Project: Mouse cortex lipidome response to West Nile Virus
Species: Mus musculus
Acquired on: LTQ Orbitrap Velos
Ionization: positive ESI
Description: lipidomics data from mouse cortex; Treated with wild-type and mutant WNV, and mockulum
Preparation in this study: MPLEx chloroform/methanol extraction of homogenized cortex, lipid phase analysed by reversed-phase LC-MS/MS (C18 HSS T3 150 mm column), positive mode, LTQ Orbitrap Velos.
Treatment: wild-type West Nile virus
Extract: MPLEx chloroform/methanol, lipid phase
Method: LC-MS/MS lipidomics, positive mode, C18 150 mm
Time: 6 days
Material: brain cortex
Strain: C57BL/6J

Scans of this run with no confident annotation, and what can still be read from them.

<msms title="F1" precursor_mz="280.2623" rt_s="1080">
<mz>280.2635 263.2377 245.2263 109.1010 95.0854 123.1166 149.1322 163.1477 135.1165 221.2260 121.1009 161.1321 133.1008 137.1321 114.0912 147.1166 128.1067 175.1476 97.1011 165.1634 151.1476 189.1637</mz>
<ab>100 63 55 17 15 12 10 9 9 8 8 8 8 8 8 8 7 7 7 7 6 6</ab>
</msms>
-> Ion formula C18H34NO+; adduct and structure open. (p = 0.92).
Fragment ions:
- m/z 95.0854 C7H11+ (loss of C11H23NO)
- m/z 97.1011 C7H13+ (loss of C11H21NO)
- m/z 109.1010 C8H13+ (loss of C10H21NO)
- m/z 114.0912 C6H12NO+ (loss of C12H22)
- m/z 121.1009 C9H13+ (loss of C9H21NO)
- m/z 123.1166 C9H15+ (loss of C9H19NO)
- m/z 128.1067 C7H14NO+ (loss of C11H20)
- m/z 133.1008 C10H13+ (loss of C8H21NO)
- m/z 135.1165 C10H15+ (loss of C8H19NO)
- m/z 137.1321 C10H17+ (loss of C8H17NO)
- m/z 147.1166 C11H15+ (loss of C7H19NO)
- m/z 149.1322 C11H17+ (loss of C7H17NO)
- m/z 151.1476 C11H19+ (loss of C7H15NO)
- m/z 163.1477 C12H19+ (loss of C6H15NO)
- m/z 165.1634 C12H21+ (loss of C6H13NO)
- m/z 221.2260 C16H29+ (loss of C2H5NO)
- m/z 245.2263 C18H29+ (loss of H2O + NH3)
- m/z 280.2635 precursor

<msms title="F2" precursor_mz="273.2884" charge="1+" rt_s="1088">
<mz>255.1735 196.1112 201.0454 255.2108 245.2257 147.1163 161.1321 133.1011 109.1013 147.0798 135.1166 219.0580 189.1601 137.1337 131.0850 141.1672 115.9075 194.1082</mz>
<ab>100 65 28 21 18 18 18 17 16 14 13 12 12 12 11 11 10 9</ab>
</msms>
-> Not annotated.

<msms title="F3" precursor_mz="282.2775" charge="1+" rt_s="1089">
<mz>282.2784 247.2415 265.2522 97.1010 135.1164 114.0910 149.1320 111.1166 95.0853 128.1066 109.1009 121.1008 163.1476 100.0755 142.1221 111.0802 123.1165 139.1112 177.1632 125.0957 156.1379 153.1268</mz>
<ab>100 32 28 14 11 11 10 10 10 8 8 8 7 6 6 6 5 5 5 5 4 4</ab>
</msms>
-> Tentatively the lipid FA 18:1 amide (C18H35NO, [M+H]+). (p = 0.61).
Fragment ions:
- m/z 95.0853 C7H11+ (loss of C11H25NO)
- m/z 97.1010 C7H13+ (loss of C11H23NO)
- m/z 100.0755 C5H10NO+ (loss of C13H26)
- m/z 109.1009 C8H13+ (loss of C10H23NO)
- m/z 111.0802 C7H11O+ (loss of C11H25N)
- m/z 111.1166 C8H15+ (loss of C10H21NO)
- m/z 114.0910 C6H12NO+ (loss of C12H24)
- m/z 121.1008 C9H13+ (loss of C9H23NO)
- m/z 123.1165 C9H15+ (loss of C9H21NO)
- m/z 125.0957 C8H13O+ (loss of C10H23N)
- m/z 128.1066 C7H14NO+ (loss of C11H22)
- m/z 135.1164 C10H15+ (loss of C8H21NO)
- m/z 139.1112 C9H15O+ (loss of C9H21N)
- m/z 142.1221 C8H16NO+ (loss of C10H20)
- m/z 149.1320 C11H17+ (loss of C7H19NO)
- m/z 153.1268 C10H17O+ (loss of C8H19N)
- m/z 156.1379 C9H18NO+ (loss of C9H18)
- m/z 247.2415 C18H31+ (loss of H2O + NH3)
- m/z 265.2522 C18H33O+ (loss of NH3)
- m/z 282.2784 precursor

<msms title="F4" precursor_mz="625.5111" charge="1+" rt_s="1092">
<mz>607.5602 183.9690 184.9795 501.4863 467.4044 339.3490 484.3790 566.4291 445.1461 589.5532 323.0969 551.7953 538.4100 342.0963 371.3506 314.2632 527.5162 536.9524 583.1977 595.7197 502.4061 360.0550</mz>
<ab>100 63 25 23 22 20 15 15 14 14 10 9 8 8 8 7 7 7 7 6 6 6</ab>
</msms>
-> Tentative composition C36H69N2O6+. This ion alone may not settle the call.

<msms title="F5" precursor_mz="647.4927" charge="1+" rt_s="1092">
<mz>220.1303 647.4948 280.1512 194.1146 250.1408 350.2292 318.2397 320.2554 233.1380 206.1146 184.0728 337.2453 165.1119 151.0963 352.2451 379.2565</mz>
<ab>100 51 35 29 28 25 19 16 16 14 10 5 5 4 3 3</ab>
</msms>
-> Ion C36H68N2NaO6+, likely [M+Na]+ of C36H68N2O6; structure open. (p = 0.77).
Fragment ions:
- m/z 165.1119 C7H17O4+
- m/z 194.1146 C9H17NNaO2+
- m/z 206.1146 C10H17NNaO2+
- m/z 220.1303 C11H19NNaO2+
- m/z 233.1380 C11H21O5+
- m/z 250.1408 C12H21NNaO3+
- m/z 280.1512 C13H23NNaO4+
- m/z 318.2397 C18H33NNaO2+
- m/z 320.2554 C18H35NNaO2+
- m/z 337.2453 C17H34N2NaO3+
- m/z 350.2292 C18H33NNaO4+
- m/z 647.4948 precursor

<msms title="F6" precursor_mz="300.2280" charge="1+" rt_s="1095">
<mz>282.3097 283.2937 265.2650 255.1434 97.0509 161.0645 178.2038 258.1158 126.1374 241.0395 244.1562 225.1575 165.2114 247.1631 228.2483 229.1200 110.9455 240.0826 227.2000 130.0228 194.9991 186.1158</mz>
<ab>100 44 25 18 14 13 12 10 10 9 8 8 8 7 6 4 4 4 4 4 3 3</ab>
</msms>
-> Ion formula C18H31NNaO+; adduct and structure open. This ion alone may not settle the call.

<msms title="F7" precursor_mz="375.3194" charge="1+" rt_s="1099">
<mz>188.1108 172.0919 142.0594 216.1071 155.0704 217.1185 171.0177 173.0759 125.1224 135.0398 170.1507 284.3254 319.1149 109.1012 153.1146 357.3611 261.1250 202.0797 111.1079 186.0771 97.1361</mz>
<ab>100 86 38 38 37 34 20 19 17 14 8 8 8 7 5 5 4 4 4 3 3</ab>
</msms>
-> Small ions: 155.0704 C8H11O3+, 109.1012 C8H13+.

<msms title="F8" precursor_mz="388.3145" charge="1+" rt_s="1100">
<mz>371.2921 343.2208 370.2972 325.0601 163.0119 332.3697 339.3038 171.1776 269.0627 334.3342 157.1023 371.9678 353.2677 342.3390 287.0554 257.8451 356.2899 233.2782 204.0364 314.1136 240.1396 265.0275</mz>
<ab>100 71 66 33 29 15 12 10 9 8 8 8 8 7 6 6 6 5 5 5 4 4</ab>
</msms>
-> Tentative composition C20H42N3O4+. A better scan would help confirm this.

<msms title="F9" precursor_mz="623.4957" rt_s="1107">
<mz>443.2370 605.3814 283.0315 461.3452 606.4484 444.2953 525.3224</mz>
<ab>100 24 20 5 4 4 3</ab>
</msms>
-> Tentative composition C36H67N2O6+. This ion alone may not settle the call. Much of the strong signal is not assigned to this ion.

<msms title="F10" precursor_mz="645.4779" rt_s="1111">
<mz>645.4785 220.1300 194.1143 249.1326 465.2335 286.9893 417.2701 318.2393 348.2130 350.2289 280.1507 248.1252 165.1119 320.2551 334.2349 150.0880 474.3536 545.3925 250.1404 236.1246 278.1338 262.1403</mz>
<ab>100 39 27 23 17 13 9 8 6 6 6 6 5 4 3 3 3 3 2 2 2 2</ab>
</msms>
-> Ion C36H66N2NaO6+, likely [M+Na]+ of C36H66N2O6; structure open. (p = 0.77).
Fragment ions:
- m/z 150.0880 C7H13NNaO+
- m/z 165.1119 C7H17O4+
- m/z 194.1143 C9H17NNaO2+
- m/z 220.1300 C11H19NNaO2+
- m/z 236.1246 C11H19NNaO3+
- m/z 248.1252 C12H19NNaO3+
- m/z 249.1326 C11H21O6+
- m/z 250.1404 C12H21NNaO3+
- m/z 262.1403 C13H21NNaO3+
- m/z 280.1507 C13H23NNaO4+
- m/z 318.2393 C18H33NNaO2+
- m/z 320.2551 C18H35NNaO2+
- m/z 334.2349 C18H33NNaO3+
- m/z 348.2130 C18H31NNaO4+
- m/z 350.2289 C18H33NNaO4+
- m/z 417.2701 C22H38N2NaO4+
- m/z 474.3536 C27H49NNaO4+ (loss of C9H17NO2)
- m/z 545.3925 C30H54N2NaO5+ (loss of C6H12O)
- m/z 645.4785 precursor

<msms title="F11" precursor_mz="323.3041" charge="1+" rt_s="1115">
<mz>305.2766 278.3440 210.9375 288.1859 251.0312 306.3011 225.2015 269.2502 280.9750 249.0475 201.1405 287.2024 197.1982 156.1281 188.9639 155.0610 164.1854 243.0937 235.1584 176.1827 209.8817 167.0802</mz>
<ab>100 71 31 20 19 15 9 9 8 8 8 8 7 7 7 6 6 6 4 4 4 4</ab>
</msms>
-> Tentative composition C20H39N2O+. This ion alone may not settle the call. Much of the strong signal is not assigned to this ion.

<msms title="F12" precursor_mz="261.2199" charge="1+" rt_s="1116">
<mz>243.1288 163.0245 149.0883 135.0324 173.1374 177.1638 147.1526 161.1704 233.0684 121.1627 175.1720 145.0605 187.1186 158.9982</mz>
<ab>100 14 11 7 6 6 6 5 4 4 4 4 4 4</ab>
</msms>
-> Ion formula C18H29O+; adduct and structure open. A better scan would help confirm this. Much of the strong signal is not assigned to this ion.

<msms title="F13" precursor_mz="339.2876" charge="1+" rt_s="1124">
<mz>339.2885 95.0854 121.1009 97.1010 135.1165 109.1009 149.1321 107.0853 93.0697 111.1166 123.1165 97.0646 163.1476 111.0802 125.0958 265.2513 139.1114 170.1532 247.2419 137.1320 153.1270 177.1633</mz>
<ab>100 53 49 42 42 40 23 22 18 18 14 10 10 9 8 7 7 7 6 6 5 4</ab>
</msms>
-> Ion C21H39O3+, likely [M+H-H2O]+ of C21H40O4; structure open. (p = 0.84).
Fragment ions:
- m/z 93.0697 C7H9+
- m/z 95.0854 C7H11+
- m/z 97.0646 C6H9O+
- m/z 97.1010 C7H13+
- m/z 107.0853 C8H11+
- m/z 109.1009 C8H13+
- m/z 111.0802 C7H11O+
- m/z 111.1166 C8H15+
- m/z 121.1009 C9H13+
- m/z 123.1165 C9H15+
- m/z 125.0958 C8H13O+
- m/z 135.1165 C10H15+
- m/z 137.1320 C10H17+
- m/z 139.1114 C9H15O+
- m/z 149.1321 C11H17+ (loss of C10H22O3)
- m/z 153.1270 C10H17O+ (loss of C11H22O2)
- m/z 163.1476 C12H19+ (loss of C9H20O3)
- m/z 177.1633 C13H21+ (loss of C8H18O3)
- m/z 247.2419 C18H31+ (loss of C3H8O3)
- m/z 265.2513 C18H33O+ (loss of C3H6O2)
- m/z 339.2885 precursor

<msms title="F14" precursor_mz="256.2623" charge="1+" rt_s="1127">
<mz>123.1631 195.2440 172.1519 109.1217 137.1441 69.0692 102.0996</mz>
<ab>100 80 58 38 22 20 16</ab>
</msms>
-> Tentative composition C16H34NO+. Much of the strong signal is not assigned to this ion.

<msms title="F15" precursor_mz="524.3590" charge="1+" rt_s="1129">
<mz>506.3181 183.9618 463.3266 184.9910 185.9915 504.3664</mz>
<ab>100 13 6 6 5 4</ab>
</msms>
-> Tentative composition C26H53NO7P+. The selected precursor is its M+2 isotope peak.

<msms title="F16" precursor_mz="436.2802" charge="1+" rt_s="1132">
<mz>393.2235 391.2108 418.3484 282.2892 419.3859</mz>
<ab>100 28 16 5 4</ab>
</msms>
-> Ion formula C21H43NO6P+; adduct and structure open. A better scan would help confirm this. Much of the strong signal is not assigned to this ion.

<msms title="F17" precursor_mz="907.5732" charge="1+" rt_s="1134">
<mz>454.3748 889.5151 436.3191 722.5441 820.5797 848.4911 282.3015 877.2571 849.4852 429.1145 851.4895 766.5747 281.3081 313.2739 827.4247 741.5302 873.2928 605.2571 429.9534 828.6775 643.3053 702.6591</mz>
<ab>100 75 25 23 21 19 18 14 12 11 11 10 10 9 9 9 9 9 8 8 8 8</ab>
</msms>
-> Tentative composition C42H89N2O14P2+. This ion alone may not settle the call. (p = 0.89).
Fragment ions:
- m/z 313.2739 C19H37O3+
- m/z 741.5302 C37H79N2O8P2+ (loss of C5H10O6)
- m/z 820.5797 C40H88NO11P2+ (loss of C2HNO3)

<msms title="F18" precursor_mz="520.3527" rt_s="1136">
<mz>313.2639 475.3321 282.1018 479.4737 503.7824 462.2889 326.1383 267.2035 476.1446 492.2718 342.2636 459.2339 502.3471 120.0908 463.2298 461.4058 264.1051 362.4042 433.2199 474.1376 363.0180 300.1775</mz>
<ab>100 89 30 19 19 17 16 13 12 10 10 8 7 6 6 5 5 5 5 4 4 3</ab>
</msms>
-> Tentatively bis(2,4-ditert-butylphenyl) ethyl phosphate, CCOP(=O)(Oc1ccc(C(C)(C)C)cc1C(C)(C)C)Oc1ccc(C(C)(C)C)cc1C(C)(C)C (C30H47O4P, [M+NH4]+). A better scan would help confirm this. (p = 0.58).
Fragment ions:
- m/z 282.1018 C14H19O4P+•
- m/z 462.2889 C27H43O4P+•
- m/z 475.3321 C29H48O3P+ (loss of CH3NO)
Candidates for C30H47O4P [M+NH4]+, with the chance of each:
- 58% bis(2,4-ditert-butylphenyl) ethyl phosphate, CCOP(=O)(Oc1ccc(C(C)(C)C)cc1C(C)(C)C)Oc1ccc(C(C)(C)C)cc1C(C)(C)C
- 42% none of these

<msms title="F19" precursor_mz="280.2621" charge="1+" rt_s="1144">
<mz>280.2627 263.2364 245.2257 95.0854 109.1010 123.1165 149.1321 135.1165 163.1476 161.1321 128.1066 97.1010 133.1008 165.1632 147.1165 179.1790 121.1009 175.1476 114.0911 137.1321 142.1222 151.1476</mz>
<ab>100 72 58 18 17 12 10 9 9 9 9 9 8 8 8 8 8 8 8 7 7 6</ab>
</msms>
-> Likely the lipid FA 18:2 amide (C18H33NO, [M+H]+). (p = 0.73).
Fragment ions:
- m/z 95.0854 C7H11+ (loss of C11H23NO)
- m/z 97.1010 C7H13+ (loss of C11H21NO)
- m/z 109.1010 C8H13+ (loss of C10H21NO)
- m/z 114.0911 C6H12NO+ (loss of C12H22)
- m/z 121.1009 C9H13+ (loss of C9H21NO)
- m/z 123.1165 C9H15+ (loss of C9H19NO)
- m/z 128.1066 C7H14NO+ (loss of C11H20)
- m/z 133.1008 C10H13+ (loss of C8H21NO)
- m/z 135.1165 C10H15+ (loss of C8H19NO)
- m/z 137.1321 C10H17+ (loss of C8H17NO)
- m/z 142.1222 C8H16NO+ (loss of C10H18)
- m/z 147.1165 C11H15+ (loss of C7H19NO)
- m/z 149.1321 C11H17+ (loss of C7H17NO)
- m/z 151.1476 C11H19+ (loss of C7H15NO)
- m/z 163.1476 C12H19+ (loss of C6H15NO)
- m/z 165.1632 C12H21+ (loss of C6H13NO)
- m/z 179.1790 C13H23+ (loss of C5H11NO)
- m/z 245.2257 C18H29+ (loss of H2O + NH3)
- m/z 263.2364 C18H31O+ (loss of NH3)
- m/z 280.2627 precursor

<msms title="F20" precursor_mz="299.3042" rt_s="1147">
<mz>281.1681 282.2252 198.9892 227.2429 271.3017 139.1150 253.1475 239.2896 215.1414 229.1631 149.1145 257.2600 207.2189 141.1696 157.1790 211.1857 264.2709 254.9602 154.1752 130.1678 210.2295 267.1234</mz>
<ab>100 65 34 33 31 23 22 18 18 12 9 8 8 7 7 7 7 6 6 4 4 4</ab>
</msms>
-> Tentative composition C18H39N2O+. Much of the strong signal is not assigned to this ion.

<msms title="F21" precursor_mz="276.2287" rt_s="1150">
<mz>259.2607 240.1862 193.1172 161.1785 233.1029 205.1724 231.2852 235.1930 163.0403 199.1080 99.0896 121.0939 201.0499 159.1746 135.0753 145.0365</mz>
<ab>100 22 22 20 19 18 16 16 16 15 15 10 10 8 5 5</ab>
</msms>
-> Ion formula C16H31NNaO+; adduct and structure open. This ion alone may not settle the call. Much of the strong signal is not assigned to this ion.

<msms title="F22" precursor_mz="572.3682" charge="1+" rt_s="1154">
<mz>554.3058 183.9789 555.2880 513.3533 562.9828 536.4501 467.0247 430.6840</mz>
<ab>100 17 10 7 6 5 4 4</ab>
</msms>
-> Ion formula C30H55NO7P+; adduct and structure open. A better scan would help confirm this. Much of the strong signal is not assigned to this ion.
